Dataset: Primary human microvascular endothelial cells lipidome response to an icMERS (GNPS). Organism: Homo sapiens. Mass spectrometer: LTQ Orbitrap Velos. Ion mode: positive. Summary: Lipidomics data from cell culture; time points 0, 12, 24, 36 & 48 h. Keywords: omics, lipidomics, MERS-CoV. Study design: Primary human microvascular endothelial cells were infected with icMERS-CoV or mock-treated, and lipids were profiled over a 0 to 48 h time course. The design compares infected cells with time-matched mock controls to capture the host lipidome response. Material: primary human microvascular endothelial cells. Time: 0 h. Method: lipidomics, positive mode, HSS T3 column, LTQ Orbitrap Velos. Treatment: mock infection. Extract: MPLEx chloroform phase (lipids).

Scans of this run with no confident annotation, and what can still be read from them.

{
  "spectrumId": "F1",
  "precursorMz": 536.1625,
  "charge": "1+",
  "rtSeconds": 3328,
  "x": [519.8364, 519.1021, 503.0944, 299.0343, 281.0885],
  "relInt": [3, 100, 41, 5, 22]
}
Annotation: Reads as siloxane background ion. A better scan would help confirm this. Estimated probability 0.93.

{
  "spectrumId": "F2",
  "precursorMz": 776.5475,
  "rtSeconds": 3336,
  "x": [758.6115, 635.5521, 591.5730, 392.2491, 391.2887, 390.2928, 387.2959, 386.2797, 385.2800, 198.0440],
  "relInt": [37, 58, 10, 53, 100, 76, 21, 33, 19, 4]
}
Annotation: Ion formula probably C45H77NO7P+. What was isolated is the M+2 isotope of that ion.

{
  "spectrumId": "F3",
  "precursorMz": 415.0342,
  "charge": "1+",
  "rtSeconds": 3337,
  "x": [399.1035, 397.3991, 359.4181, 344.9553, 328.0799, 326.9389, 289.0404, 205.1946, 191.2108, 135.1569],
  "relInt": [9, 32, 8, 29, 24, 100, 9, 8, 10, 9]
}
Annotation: Reads as inorganic or metal-containing ion. A better scan would help confirm this. Estimated probability 0.78.

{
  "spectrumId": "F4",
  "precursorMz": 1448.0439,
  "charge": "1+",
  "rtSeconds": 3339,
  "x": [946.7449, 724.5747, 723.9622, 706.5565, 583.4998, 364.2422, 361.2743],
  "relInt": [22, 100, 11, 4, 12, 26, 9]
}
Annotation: Ion formula probably C82H149N2O14P2+. Another ion of the same compound would help confirm this. Some main peaks are unassigned, so the spectrum may be mixed.

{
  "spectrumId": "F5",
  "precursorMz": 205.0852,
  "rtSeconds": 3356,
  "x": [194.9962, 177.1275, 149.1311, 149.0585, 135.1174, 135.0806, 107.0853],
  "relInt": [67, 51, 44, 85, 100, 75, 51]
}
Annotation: Main product ions: 149.0585 C9H9O2+, 135.0806 C9H11O+, 107.0853 C8H11+. Ion formula probably C12H13O3+.

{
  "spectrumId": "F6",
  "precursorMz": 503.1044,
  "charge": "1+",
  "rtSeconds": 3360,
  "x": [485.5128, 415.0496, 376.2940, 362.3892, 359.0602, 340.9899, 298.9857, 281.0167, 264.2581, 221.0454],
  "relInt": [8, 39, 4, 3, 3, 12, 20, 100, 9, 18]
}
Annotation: Reads as siloxane background ion. A better scan would help confirm this. Estimated probability 0.93.

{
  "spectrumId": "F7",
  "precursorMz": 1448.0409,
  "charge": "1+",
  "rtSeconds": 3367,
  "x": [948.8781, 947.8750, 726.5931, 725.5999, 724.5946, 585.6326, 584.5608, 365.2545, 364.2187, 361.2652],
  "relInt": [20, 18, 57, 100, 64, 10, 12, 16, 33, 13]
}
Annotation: Ion formula probably C82H149N2O14P2+. Another ion of the same compound would help confirm this. Some main peaks are unassigned, so the spectrum may be mixed.

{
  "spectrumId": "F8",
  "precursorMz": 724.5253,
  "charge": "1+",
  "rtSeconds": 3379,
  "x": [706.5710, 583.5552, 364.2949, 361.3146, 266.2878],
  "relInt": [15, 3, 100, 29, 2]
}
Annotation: Ion formula C41H75NO7P+; adduct and structure open. A better scan would help confirm this. Estimated probability 0.98.

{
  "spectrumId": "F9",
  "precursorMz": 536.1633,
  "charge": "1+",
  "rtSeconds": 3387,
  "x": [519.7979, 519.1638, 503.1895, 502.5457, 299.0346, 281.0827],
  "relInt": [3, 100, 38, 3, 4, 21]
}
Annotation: Reads as siloxane background ion. A better scan would help confirm this. Estimated probability 0.93.

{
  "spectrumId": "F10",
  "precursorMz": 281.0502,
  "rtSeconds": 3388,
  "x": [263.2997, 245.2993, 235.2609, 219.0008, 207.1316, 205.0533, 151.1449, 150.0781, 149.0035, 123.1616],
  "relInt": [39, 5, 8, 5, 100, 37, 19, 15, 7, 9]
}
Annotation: Ion formula probably C13H14ClN2OS+. A better scan would help confirm this. Some main peaks are unassigned, so the spectrum may be mixed.

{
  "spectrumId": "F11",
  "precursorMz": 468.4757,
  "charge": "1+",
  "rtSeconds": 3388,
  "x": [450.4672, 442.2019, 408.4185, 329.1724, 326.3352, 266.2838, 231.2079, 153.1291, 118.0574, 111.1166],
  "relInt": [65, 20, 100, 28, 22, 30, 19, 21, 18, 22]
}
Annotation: Assigned ions: 450.4672 C30H60NO+, 408.4185 C27H54NO+, 266.2838 C18H36N+, 111.1166 C8H15+. Ion formula probably C30H62NO2+. Estimated probability 0.80.

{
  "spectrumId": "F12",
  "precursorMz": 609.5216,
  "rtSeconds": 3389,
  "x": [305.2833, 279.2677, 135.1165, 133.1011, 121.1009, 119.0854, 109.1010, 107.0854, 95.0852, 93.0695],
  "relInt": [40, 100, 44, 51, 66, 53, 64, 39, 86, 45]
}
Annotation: Candidate ion formulas, none certain: C41H69O3+ 0.49. Fragments with one fitting formula: 133.1011 C10H13+, 121.1009 C9H13+, 119.0854 C9H11+, 109.1010 C8H13+, 95.0852 C7H11+.

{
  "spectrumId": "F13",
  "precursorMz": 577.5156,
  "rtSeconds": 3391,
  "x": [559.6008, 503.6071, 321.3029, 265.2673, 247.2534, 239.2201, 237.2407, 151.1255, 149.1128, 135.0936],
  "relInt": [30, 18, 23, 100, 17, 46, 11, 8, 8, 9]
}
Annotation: Ion formula probably C37H69O4+. A better scan would help confirm this.

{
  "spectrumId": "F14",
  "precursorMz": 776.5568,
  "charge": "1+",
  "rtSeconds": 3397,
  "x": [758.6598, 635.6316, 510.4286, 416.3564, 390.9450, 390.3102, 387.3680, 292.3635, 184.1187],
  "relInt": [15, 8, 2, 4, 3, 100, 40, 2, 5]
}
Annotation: A weak lead: PE 40:5, C45H80NO8P, [M+H-H2O]+. Estimated probability 0.53.

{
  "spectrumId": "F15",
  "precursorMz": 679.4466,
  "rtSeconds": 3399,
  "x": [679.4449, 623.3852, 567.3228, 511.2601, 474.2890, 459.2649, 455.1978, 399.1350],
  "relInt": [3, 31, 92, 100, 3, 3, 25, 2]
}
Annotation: Main product ions: 623.3852 C38H56O5P+, 567.3228 C34H48O5P+, 511.2601 C30H40O5P+, 455.1978 C26H32O5P+. Ion C42H64O5P+, likely [M+H]+ of C42H63O5P; structure open. Likely class: Organic phosphoric acids and derivatives. Estimated probability 0.81.

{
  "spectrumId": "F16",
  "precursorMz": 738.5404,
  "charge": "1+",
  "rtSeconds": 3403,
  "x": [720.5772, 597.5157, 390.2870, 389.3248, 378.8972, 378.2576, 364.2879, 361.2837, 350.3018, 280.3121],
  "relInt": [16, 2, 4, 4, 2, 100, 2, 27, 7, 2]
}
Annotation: Ion formula probably C42H77NO7P+.

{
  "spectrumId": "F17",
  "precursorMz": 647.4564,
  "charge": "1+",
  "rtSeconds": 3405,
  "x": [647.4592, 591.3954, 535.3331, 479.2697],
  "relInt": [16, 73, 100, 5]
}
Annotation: Assigned ions: 591.3954 C38H56O3P+, 535.3331 C34H48O3P+, 479.2697 C30H40O3P+. Likely Irgafos 168, CC(C)(C)c1ccc(OP(Oc2ccc(C(C)(C)C)cc2C(C)(C)C)Oc2ccc(C(C)(C)C)cc2C(C)(C)C)c(C(C)(C)C)c1 (C42H63O3P, [M+H]+). Likely class: Benzene and substituted derivatives. Estimated probability 0.83.
Structure candidates for C42H63O3P [M+H]+, most likely first: 0.83 Irgafos 168, CC(C)(C)c1ccc(OP(Oc2ccc(C(C)(C)C)cc2C(C)(C)C)Oc2ccc(C(C)(C)C)cc2C(C)(C)C)c(C(C)(C)C)c1; 0.17 something else

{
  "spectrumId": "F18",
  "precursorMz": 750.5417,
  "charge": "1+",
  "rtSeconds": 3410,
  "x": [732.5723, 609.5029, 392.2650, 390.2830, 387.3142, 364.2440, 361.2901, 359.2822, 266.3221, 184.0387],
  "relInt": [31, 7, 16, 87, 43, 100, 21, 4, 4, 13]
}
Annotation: Ion formula probably C43H77NO7P+.

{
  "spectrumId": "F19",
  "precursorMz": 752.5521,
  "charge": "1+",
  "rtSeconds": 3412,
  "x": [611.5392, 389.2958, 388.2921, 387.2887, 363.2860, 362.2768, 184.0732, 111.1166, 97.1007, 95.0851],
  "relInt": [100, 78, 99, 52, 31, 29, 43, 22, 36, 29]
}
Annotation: Fragments with one fitting formula: 111.1166 C8H15+, 97.1007 C7H13+, 95.0851 C7H11+.

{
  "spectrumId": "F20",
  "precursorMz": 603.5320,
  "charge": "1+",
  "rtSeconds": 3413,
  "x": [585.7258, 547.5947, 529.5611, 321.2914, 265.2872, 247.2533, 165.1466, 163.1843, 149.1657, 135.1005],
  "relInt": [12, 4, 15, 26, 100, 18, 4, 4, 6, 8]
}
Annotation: Assigned ions: 265.2872 C19H37+, 135.1005 C6H15O3+. Ion formula probably C39H71O4+.

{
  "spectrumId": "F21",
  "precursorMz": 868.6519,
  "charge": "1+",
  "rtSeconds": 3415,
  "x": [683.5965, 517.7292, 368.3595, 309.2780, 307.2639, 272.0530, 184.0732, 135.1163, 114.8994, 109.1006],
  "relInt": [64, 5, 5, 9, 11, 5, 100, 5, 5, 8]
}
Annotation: Fragments with one fitting formula: 135.1163 C10H15+, 109.1006 C8H13+.

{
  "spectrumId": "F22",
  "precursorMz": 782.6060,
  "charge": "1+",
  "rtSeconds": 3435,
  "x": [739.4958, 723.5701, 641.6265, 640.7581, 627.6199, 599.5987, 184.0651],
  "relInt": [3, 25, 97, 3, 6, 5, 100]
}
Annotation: A weak lead: PE 40:2, C45H86NO8P, [M+H-H2O]+. A better scan would help confirm this. Estimated probability 0.63.

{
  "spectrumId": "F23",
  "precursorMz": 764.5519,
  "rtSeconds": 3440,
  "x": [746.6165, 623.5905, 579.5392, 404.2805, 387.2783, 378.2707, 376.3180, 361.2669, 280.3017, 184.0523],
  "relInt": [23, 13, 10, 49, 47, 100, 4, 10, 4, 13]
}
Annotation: Ion formula C44H79NO7P+; adduct and structure open. A better scan would help confirm this.

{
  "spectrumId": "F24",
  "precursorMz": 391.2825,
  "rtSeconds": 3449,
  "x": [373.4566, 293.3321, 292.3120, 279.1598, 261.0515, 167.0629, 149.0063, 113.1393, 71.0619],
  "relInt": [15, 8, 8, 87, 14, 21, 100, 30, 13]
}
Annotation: Ion formula probably C24H39O4+. A better scan would help confirm this. Some main peaks are unassigned, so the spectrum may be mixed.

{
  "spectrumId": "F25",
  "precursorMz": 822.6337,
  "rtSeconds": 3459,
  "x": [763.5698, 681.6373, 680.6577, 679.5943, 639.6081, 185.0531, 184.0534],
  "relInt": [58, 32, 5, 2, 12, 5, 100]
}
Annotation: Ion formula probably C48H89NO7P+. A better scan would help confirm this.

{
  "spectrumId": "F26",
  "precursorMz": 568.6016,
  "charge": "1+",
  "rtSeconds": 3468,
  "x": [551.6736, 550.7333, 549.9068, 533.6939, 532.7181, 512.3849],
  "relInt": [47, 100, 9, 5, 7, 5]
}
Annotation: Ion formula probably C37H78NO2+.

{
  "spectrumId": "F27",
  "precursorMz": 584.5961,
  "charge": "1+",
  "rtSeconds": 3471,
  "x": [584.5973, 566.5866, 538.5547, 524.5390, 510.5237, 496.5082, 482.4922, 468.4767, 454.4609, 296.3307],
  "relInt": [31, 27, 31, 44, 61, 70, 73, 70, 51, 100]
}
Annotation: Assigned ions: 510.5237 C33H68NO2+, 496.5082 C32H66NO2+, 482.4922 C31H64NO2+, 468.4767 C30H62NO2+, 454.4609 C29H60NO2+, 296.3307 C20H42N+. Ion formula probably C37H78NO3+. Estimated probability 0.64.

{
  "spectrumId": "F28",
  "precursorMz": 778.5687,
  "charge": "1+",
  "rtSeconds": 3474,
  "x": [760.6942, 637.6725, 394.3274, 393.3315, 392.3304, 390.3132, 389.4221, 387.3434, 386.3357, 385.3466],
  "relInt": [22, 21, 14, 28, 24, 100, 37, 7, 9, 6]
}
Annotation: Ion formula C45H81NO7P+; adduct and structure open. Likely class: Glycerophospholipids. A better scan would help confirm this. Estimated probability 0.94.

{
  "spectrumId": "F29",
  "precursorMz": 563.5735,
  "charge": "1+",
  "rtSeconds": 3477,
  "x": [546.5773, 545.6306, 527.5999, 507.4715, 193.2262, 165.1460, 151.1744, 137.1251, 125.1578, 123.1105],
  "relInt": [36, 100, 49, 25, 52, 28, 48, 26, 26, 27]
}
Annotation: Ion formula C38H75O2+; adduct and structure open. A better scan would help confirm this. Some main peaks are unassigned, so the spectrum may be mixed.

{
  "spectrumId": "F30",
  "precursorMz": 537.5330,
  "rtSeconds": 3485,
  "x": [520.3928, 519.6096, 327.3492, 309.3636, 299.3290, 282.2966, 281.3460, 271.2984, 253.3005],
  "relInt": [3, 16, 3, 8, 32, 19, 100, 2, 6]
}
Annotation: Ion formula C34H69N2O2+; adduct and structure open. A better scan would help confirm this. Some main peaks are unassigned, so the spectrum may be mixed.
